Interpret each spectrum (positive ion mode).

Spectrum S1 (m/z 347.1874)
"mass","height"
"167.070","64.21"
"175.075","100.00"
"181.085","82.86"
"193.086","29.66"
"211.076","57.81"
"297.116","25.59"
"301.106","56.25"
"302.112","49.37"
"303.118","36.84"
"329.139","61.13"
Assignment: Ion formula probably C20H27O5+. Some main peaks are unassigned, so the spectrum may be mixed. tR 146 s.

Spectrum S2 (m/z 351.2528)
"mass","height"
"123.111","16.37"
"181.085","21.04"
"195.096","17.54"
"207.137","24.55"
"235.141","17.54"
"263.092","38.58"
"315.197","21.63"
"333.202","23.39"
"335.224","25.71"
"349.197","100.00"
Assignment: Ion formula probably C21H35O4+. tR 221 s.

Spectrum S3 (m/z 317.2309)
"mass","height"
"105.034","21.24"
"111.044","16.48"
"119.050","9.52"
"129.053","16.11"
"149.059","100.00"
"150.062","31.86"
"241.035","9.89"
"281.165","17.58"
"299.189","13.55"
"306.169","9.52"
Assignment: Ion formula probably C17H33O5+. This spectrum alone may not be enough to confirm it. Estimated probability 0.61. tR 270 s.
Peaks: 105.034 C7H5O+ | 111.044 C6H7O2+ | 119.050 C8H7O+ | 129.053 C6H9O3+ | 149.059 C9H9O2+

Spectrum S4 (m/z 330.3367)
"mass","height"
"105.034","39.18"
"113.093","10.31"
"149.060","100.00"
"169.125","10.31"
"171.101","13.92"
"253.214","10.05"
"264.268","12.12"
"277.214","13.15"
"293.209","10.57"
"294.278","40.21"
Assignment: Ion formula probably C20H44NO2+. tR 300 s.

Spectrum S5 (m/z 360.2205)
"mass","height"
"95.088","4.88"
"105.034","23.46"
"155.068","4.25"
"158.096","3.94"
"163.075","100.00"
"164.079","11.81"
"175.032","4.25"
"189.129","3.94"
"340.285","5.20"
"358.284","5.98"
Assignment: Ion formula probably C21H30NO4+. Estimated probability 0.58. tR 302 s.
Peaks: 105.034 C7H5O+ | 155.068 C8H11O3+ | 163.075 C10H11O2+

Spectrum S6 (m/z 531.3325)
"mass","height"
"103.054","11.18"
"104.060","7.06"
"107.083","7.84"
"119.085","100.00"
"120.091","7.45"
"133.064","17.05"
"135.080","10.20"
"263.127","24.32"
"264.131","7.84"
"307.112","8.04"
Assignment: Ion formula probably C31H47O7+. Estimated probability 0.58. tR 311 s.
Peaks: 103.054 C8H7+ | 107.083 C8H11+ | 119.085 C9H11+ | 133.064 C9H9O+ | 135.080 C9H11O+ | 263.127 C15H19O4+

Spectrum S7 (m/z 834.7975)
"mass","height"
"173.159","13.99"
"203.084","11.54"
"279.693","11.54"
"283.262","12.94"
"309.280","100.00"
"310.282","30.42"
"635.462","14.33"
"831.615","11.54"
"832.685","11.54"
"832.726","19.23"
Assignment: Ion formula probably C53H104NO5+. A better scan would help confirm this. tR 576 s.

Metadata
Organism: Homo sapiens
MS platform: maXis
Study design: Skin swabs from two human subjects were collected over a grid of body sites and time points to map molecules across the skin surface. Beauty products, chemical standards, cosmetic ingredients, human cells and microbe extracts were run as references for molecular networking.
Run details: material: skin swab
Study: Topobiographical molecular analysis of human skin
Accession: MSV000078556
